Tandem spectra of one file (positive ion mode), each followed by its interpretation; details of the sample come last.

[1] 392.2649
m/z 392.2646: 100 "C19H38NO7+ (precursor)"; m/z 314.1204: 3; m/z 236.1485: 11 "C10H22NO5+"; m/z 167.0341: 10 "C8H7O4+"; m/z 150.0268: 17; m/z 149.0235: 89 "C8H5O3+"; m/z 144.1020: 3; m/z 100.1122: 6; m/z 71.0858: 10 "C5H11+"; m/z 57.0704: 6 "C4H9+"
Annotation: Best ion formula, uncertain: C19H38NO7+. This spectrum alone may not be enough to confirm it. (p = 0.69). Eluted at 2.0 min.

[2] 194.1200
m/z 194.1177: 100 "C11H16NO2+ (precursor)"; m/z 170.9730: 1; m/z 136.0476: 2; m/z 135.0802: 6 "C9H11O+"; m/z 135.0441: 54 "C8H7O2+"; m/z 107.0492: 3 "C7H7O+"; m/z 89.0599: 8; m/z 58.0656: 18 "C3H8N+"
Annotation: Ion C11H16NO2+, likely [M+H]+ of C11H15NO2; structure open. (p = 0.84). Eluted at 2.1 min.
Possible structures for C11H15NO2 [M+H]+ (probability): Butyl 4-aminobenzoate, CCCCOC(=O)c1ccc(N)cc1, p=0.20; pentyl pyridine-4-carboxylate, CCCCCOC(=O)c1ccncc1, p=0.04; something else, p=0.76

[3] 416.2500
m/z 212.0622: 7; m/z 177.1117: 12 "C8H17O4+"; m/z 149.0965: 9 "C10H13O+"; m/z 133.0860: 58 "C6H13O3+"; m/z 131.0706: 8 "C6H11O3+"; m/z 122.0273: 8; m/z 89.0598: 100 "C4H9O2+"; m/z 87.0443: 33 "C4H7O2+"; m/z 86.0967: 7; m/z 73.0288: 46 "C3H5O2+"
Annotation: Ion C17H38NO10+, likely [M+NH4]+ of C17H34O10; structure open. Class: Carboxylic acids and derivatives. (p = 0.88). Eluted at 2.1 min.
Possible structures for C17H34O10 [M+NH4]+ (probability): O=COCCOCCOCCOCCOCCOCCOCCOCCO (in silico), p=0.21; something else, p=0.79

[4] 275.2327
m/z 228.9605: 7; m/z 212.1647: 100 "C12H22NO2+"; m/z 210.9507: 13; m/z 204.9344: 6; m/z 195.1381: 9; m/z 151.0443: 6; m/z 146.1180: 6 "C7H16NO2+"; m/z 123.8740: 6; m/z 97.0651: 11 "C6H9O+"; m/z 84.9595: 5
Annotation: Best ion formula, uncertain: C14H31N2O3+. (p = 0.51). Eluted at 2.1 min.

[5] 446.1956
m/z 308.0903: 31 "C10H18N3O6S+"; m/z 233.0587: 31; m/z 179.0485: 100; m/z 162.0222: 62 "C5H8NO3S+"; m/z 139.1118: 94 "C9H15O+"; m/z 133.0860: 42 "C6H13O3+"; m/z 103.0754: 69 "C5H11O2+"; m/z 89.0598: 49 "C4H9O2+"; m/z 76.0218: 80 "C2H6NS+"; m/z 59.0496: 54 "C3H7O+"
Annotation: Ion C19H32N3O7S+, likely [M+H]+ of C19H31N3O7S; structure open. Class: Carboxylic acids and derivatives. (p = 0.78). Eluted at 2.1 min.
Possible structures (probability): GSHNA, CCCCCC1OC(O)CC1SCC(NC(=O)CCC(N)C(=O)O)C(=O)NCC(=O)O as [M+H-H2O]+, p=0.06; CCCCC=CC(CC=O)SCC(NC(=O)CCC(N)C(=O)O)C(=O)NCC(=O)O as [M+H]+, p=0.04; 4-hydroxynonenal glutathione, CCCCCC(O)C(CC=O)SCC(NC(=O)CCC(N)C(=O)O)C(=O)NCC(=O)O as [M+H-H2O]+, p=0.03; something else, p=0.87

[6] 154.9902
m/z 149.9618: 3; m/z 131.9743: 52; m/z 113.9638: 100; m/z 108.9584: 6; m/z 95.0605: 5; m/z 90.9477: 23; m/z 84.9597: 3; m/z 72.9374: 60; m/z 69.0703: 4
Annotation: Likely inorganic or metal-containing ion. (p = 0.80). Eluted at 2.1 min.

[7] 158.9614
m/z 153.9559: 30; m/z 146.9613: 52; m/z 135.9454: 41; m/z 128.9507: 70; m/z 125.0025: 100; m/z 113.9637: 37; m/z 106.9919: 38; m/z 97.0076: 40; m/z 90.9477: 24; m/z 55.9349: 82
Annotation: Likely inorganic or metal-containing ion. (p = 0.80). Eluted at 2.1 min.

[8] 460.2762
m/z 177.1122: 8 "C8H17O4+"; m/z 175.0963: 11 "C8H15O4+"; m/z 133.0862: 65 "C6H13O3+"; m/z 131.0703: 11 "C6H11O3+"; m/z 117.0546: 26 "C5H9O3+"; m/z 89.0598: 100 "C4H9O2+"; m/z 87.0442: 59 "C4H7O2+"; m/z 84.0443: 6; m/z 73.0286: 32 "C3H5O2+"; m/z 59.0497: 6 "C3H7O+"
Annotation: Ion C19H42NO11+, likely [M+NH4]+ of C19H38O11; structure open. (p = 0.79). Eluted at 2.1 min.
Possible structures for C19H38O11 [M+NH4]+ (probability): O=C(O)CCOCCOCCOCCOCCOCCOCCOCCOCCO, p=0.48; COC(=O)COCCOCCOCCOCCOCCOCCOCCOCCO, p=0.13; something else, p=0.39

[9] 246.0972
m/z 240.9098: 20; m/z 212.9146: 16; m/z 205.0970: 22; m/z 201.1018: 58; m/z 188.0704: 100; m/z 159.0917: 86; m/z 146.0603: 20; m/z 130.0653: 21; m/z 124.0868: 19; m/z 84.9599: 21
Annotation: Best ion formula, uncertain: C11H12N5O2+. This scan alone may not settle the call. Eluted at 2.2 min.

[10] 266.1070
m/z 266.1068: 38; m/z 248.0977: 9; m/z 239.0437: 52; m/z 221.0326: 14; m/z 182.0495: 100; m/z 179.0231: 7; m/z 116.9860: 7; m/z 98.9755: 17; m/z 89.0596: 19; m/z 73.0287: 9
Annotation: [M+H]+ of C11H15N5OS; best candidate, uncertain: CSc1nc(NCC=C(C)CO)c2[nH]cnc2n1. Eluted at 2.2 min.

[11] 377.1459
m/z 377.1464: 9 "C17H21N4O6+ (precursor)"; m/z 360.1198: 19 "C17H18N3O6+"; m/z 282.0883: 10 "C15H12N3O3+"; m/z 258.1062: 7; m/z 257.1034: 100; m/z 244.0953: 22; m/z 229.0978: 9 "C13H13N2O2+"; m/z 214.0987: 6; m/z 120.0807: 8 "C8H10N+"; m/z 116.0707: 7 "C5H10NO2+"
Annotation: Likely Riboflavin, Cc1cc2nc3c(=O)[nH]c(=O)nc-3n(CC(O)C(O)C(O)CO)c2cc1C (C17H20N4O6, [M+H]+). Class: Pteridines and derivatives. (p = 0.80). Eluted at 2.2 min.
Possible structures for C17H20N4O6 [M+H]+ (probability): Riboflavin, Cc1cc2nc3c(=O)[nH]c(=O)nc-3n(CC(O)C(O)C(O)CO)c2cc1C, p=0.80; something else, p=0.20

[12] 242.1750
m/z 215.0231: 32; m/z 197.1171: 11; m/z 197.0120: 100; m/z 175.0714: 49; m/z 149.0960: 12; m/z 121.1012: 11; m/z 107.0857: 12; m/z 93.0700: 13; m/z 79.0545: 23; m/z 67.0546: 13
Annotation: Best ion formula, uncertain: C13H24NO3+. This scan alone may not settle the call. Some main peaks are unassigned, so the spectrum may be mixed. Eluted at 2.2 min.

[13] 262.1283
m/z 217.0718: 14 "C9H13O6+"; m/z 216.9923: 8; m/z 185.0448: 100 "C8H9O5+"; m/z 157.0498: 92 "C7H9O4+"; m/z 129.0547: 10 "C6H9O3+"; m/z 125.0236: 92 "C6H5O3+"; m/z 87.0445: 8 "C4H7O2+"; m/z 84.9597: 14; m/z 80.9476: 6; m/z 51.9520: 5
Annotation: Best ion formula, uncertain: C11H20NO6+. (p = 0.53). Eluted at 2.2 min.

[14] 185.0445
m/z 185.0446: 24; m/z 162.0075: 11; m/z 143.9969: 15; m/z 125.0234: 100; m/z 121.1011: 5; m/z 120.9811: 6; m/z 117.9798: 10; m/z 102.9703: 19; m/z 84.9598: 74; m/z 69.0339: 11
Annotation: Ion C8H9O5+, likely [M+H]+ of C8H8O5; structure open. Eluted at 2.2 min.

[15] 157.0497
m/z 139.0755: 39; m/z 125.0233: 22 "C6H5O3+"; m/z 125.0027: 23; m/z 111.0805: 11; m/z 106.9920: 9; m/z 97.0285: 100 "C5H5O2+"; m/z 97.0078: 7; m/z 74.9312: 12; m/z 69.0338: 6 "C4H5O+"; m/z 57.0340: 9 "C3H5O+"
Annotation: Ion C7H9O4+, likely [M+H]+ of C7H8O4; structure open. (p = 0.79). Eluted at 2.2 min.
Possible structures for C7H8O4 [M+H]+ (probability): methyl 2-(4-oxofuran-2-yl)acetate, COC(=O)CC1=CC(=O)CO1, p=0.08; methyl 2-(5-oxo-2H-furan-4-yl)acetate, COC(=O)CC1=CCOC1=O, p=0.08; methyl 2-(5-oxo-2H-furan-3-yl)acetate, COC(=O)CC1=CC(=O)OC1, p=0.08; something else, p=0.76

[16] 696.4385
m/z 447.3469: 3; m/z 177.1123: 16 "C8H17O4+ (*CCOCCOCCOCCO)"; m/z 175.0969: 3; m/z 133.0860: 57 "C6H13O3+ (*CCOCCOCCO)"; m/z 131.0704: 5 "C6H11O3+"; m/z 89.0598: 100 "C4H9O2+ (*CCOCCO)"; m/z 87.0442: 15 "C4H7O2+"
Annotation: Likely HO-PEG15-OH, OCCOCCOCCOCCOCCOCCOCCOCCOCCOCCOCCOCCOCCOCCOCCO (C30H62O16, [M+NH4]+). Class: Organooxygen compounds. (p = 0.89). Eluted at 2.2 min.
Possible structures for C30H62O16 [M+NH4]+ (probability): HO-PEG15-OH, OCCOCCOCCOCCOCCOCCOCCOCCOCCOCCOCCOCCOCCOCCOCCO, p=0.89; something else, p=0.11

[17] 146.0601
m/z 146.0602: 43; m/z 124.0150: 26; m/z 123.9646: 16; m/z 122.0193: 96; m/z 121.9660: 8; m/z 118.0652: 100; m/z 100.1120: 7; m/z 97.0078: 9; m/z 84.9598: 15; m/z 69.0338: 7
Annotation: Ion formula C9H8NO+; adduct and structure open. This scan alone may not settle the call. Some main peaks are unassigned, so the spectrum may be mixed. Eluted at 2.2 min.

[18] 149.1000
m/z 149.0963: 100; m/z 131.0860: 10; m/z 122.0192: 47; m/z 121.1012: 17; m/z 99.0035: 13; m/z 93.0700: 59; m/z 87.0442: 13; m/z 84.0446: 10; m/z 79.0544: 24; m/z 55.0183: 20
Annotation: No confident match or formula. Eluted at 2.3 min.

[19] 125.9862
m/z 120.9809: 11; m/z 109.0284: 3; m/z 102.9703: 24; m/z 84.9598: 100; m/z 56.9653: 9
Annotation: Reads as calcium adduct ion (CaC3H4NO2+). (p = 0.65). Eluted at 2.3 min.

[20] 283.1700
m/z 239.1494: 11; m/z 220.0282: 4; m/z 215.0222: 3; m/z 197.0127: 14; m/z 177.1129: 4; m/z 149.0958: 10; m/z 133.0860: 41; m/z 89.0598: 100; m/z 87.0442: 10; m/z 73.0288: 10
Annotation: Low-mass fragments fit 133.0860 C6H13O3+, 89.0598 C4H9O2+, 87.0442 C4H7O2+, 73.0288 C3H5O2+. Eluted at 2.3 min.

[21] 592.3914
m/z 199.9747: 8; m/z 138.9516: 8; m/z 133.0857: 70 "C6H13O3+"; m/z 89.0598: 100 "C4H9O2+"; m/z 87.0444: 31 "C4H7O2+"; m/z 80.9486: 6
Annotation: Ion C26H58NO13+, likely [M+NH4]+ of C26H54O13; structure open. Class: Organooxygen compounds. (p = 0.81). Eluted at 2.4 min.
Possible structures for C26H54O13 [M+NH4]+ (probability): CCOCCOCCOCCOCCOCCOCCOCCOCCOCCOCCOCCOCCO, p=0.16; OCCOCCOCCOCCOCCOCCCCOCCOCCOCCOCCOCCOCCO, p=0.09; something else, p=0.75

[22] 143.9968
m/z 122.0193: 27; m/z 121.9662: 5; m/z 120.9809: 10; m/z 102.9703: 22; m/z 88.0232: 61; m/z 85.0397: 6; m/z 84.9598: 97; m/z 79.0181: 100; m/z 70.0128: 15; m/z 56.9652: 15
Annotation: Low-mass fragments fit 79.0181 C5H3O+. Eluted at 2.4 min.

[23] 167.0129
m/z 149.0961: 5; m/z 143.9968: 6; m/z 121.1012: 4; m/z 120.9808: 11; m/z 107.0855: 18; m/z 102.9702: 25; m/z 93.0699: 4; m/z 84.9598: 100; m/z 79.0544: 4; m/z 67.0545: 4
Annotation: Likely inorganic or metal-containing ion. (p = 0.80). Eluted at 2.4 min.

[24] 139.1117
m/z 139.1119: 65 "C9H15O+ (precursor)"; m/z 121.1012: 34 "C9H13+"; m/z 97.0648: 13 "C6H9O+"; m/z 95.0856: 33 "C7H11+"; m/z 93.0699: 36 "C7H9+"; m/z 81.0700: 31 "C6H9+"; m/z 79.0545: 13 "C6H7+"; m/z 69.0702: 44 "C5H9+"; m/z 56.9653: 100; m/z 55.0547: 17 "C4H7+"
Annotation: Ion formula C9H15O+; adduct and structure open. (p = 1.00). Eluted at 2.4 min.
Possible structures (probability): Trans,cis-2,6-Nonadienal, CCC=CCCC=CC=O as [M+H]+, p=0.10; 4-Hydroxynonenal, CCCCCC(O)C=CC=O as [M+H-H2O]+, p=0.05; 2-prop-2-enylcyclohexan-1-one, C=CCC1CCCCC1=O as [M+H]+, p=0.03; something else, p=0.82

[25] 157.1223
m/z 139.1118: 48 "C9H15O+"; m/z 125.0026: 51; m/z 121.1012: 50 "C9H13+"; m/z 97.1012: 45 "C7H13+"; m/z 95.0856: 32 "C7H11+"; m/z 93.0700: 43 "C7H9+"; m/z 81.0701: 45 "C6H9+"; m/z 74.9311: 29; m/z 69.0702: 100 "C5H9+"; m/z 55.0547: 32 "C4H7+"
Annotation: Tentatively Delta-nonalactone, CCCCC1CCCC(=O)O1 or a related isomer (C9H16O2, [M+H]+). Class: Lactones. (p = 0.50). Eluted at 2.4 min.
Possible structures for C9H16O2 [M+H]+ (probability): Delta-nonalactone, CCCCC1CCCC(=O)O1, p=0.28; -Nonanolactone, CCCCCC1CCC(=O)O1, p=0.14; 3-Methyl-4-octanolide, CCCCC1OC(=O)CC1C, p=0.05; 4-Hydroxynonenal, CCCCCC(O)C=CC=O, p=0.03; something else, p=0.50

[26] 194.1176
m/z 194.1176: 100 "C11H16NO2+ (precursor)"; m/z 149.0596: 1; m/z 136.0475: 2; m/z 135.0441: 53 "C8H7O2+"; m/z 133.0860: 2; m/z 107.0490: 2 "C7H7O+"; m/z 89.0597: 7; m/z 87.0442: 1; m/z 58.0656: 17 "C3H8N+"
Annotation: Ion C11H16NO2+, likely [M]+ of C11H16NO2; structure open. (p = 0.87). Eluted at 2.4 min.
Possible structures for C11H16NO2 [M]+ (probability): (4-carboxyphenyl)methyl-trimethylazanium, C[N+](C)(C)Cc1ccc(C(=O)O)cc1, p=0.57; (3-carboxyphenyl)methyl-trimethylazanium, C[N+](C)(C)Cc1cccc(C(=O)O)c1, p=0.06; something else, p=0.37

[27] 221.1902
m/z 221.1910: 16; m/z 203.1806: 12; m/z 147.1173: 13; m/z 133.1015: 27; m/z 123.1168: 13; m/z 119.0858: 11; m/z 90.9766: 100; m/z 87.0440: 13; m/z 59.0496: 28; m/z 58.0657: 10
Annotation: Ion formula C15H25O+; adduct and structure open. Some main peaks are unassigned, so the spectrum may be mixed. Eluted at 2.4 min.

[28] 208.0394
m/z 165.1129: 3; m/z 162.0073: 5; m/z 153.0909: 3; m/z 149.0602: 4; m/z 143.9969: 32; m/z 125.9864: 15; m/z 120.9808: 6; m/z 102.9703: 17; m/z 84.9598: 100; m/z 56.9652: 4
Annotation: Reads as calcium adduct ion (CaC7H10N3O2+). (p = 0.80). Eluted at 2.5 min.

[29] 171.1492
m/z 171.1493: 84 "C9H19N2O+ (precursor)"; m/z 148.9771: 68; m/z 111.0441: 100; m/z 100.1121: 72 "C6H14N+"; m/z 89.0710: 62 "C3H9N2O+"; m/z 88.9527: 86; m/z 86.0965: 68 "C5H12N+"; m/z 83.0857: 74 "C6H11+"; m/z 72.0447: 49 "C3H6NO+"; m/z 55.0547: 51 "C4H7+"
Annotation: Ion C9H19N2O+, likely [M+H]+ of C9H18N2O; structure open. (p = 0.80). Eluted at 2.5 min.

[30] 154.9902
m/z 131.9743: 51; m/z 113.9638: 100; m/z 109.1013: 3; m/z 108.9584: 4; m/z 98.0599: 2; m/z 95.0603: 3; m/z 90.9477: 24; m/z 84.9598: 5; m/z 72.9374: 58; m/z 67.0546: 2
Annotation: Likely inorganic or metal-containing ion. (p = 0.80). Eluted at 2.6 min.

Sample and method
Source given for the study: environmental samples
Mass spectrometer: Q Exactive
Preparation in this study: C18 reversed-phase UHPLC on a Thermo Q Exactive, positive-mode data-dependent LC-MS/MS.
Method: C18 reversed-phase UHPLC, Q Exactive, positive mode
Dataset: EMP 500 Metabolomics
Tags: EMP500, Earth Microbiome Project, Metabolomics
